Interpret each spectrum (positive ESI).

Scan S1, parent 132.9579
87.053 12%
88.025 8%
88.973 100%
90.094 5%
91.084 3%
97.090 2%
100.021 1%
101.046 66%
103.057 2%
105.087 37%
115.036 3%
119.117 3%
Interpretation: Likely inorganic or metal-containing ion. A better scan would help confirm this. Estimated probability 0.70. Observed at 595 s.

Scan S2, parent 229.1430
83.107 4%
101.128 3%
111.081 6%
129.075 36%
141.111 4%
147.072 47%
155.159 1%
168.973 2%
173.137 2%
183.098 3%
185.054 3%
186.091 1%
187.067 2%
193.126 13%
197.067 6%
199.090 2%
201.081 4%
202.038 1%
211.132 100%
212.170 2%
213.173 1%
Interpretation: Best ion formula, uncertain: C12H21O4+. A better scan would help confirm this. Estimated probability 0.84. Observed at 595 s.
Annotated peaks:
- 111.081: C7H11O+
- 211.132: C12H19O3+ loss of H2O

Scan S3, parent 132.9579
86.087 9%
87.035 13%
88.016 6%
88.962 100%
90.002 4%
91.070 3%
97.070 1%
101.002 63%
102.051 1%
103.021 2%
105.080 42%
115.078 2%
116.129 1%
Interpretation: Likely inorganic or metal-containing ion. A better scan would help confirm this. Estimated probability 0.71. Observed at 596 s.

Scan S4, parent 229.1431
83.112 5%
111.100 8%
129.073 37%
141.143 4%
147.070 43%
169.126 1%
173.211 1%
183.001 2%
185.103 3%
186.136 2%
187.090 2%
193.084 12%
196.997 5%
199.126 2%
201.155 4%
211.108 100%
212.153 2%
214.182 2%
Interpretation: Ion formula C12H21O4+; adduct and structure open. A better scan would help confirm this. Much of the strong signal is not assigned to this ion. Observed at 596 s.

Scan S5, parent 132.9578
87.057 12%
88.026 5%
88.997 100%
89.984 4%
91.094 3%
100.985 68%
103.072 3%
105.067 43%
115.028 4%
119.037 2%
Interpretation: Likely inorganic or metal-containing ion. A better scan would help confirm this. Estimated probability 0.74. Observed at 597 s.

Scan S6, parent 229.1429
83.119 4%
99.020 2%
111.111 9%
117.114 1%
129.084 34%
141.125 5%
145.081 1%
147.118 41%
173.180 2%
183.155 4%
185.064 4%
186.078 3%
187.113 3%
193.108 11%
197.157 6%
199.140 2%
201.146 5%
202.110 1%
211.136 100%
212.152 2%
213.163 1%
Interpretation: Best ion formula, uncertain: C12H21O4+. A better scan would help confirm this. Observed at 597 s.

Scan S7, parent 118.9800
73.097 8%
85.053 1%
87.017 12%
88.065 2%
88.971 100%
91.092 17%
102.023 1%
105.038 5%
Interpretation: Likely inorganic or metal-containing ion. A better scan would help confirm this. Estimated probability 0.78. Observed at 598 s.

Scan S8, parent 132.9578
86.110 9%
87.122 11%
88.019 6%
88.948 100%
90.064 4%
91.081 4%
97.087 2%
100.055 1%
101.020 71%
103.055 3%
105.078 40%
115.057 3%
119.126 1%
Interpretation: Likely inorganic or metal-containing ion. A better scan would help confirm this. Estimated probability 0.72. Observed at 598 s.

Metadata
Species: Homo sapiens
MS platform: LTQ Orbitrap Velos (Thermo Scientific)
Material: maternal plasma
Project: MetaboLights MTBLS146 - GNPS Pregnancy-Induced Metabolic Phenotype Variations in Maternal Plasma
